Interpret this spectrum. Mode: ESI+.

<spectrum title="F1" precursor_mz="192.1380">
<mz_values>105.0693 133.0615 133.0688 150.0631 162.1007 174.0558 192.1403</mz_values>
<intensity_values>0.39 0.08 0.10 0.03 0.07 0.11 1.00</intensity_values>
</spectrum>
Fragments with one fitting formula: 105.0693 C8H9+. Tentative formulas, best first: C12H18NO+ (31% of fragment height). Elutes at 0.1 min.

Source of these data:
Organism: Homo sapiens
Study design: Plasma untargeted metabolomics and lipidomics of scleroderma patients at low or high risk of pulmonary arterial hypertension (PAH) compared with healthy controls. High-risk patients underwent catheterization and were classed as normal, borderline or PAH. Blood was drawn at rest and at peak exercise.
Run details: method: reversed-phase LC-MS, positive mode, QTOF; treatment: rest; clinical group: healthy control; material: plasma
Dataset: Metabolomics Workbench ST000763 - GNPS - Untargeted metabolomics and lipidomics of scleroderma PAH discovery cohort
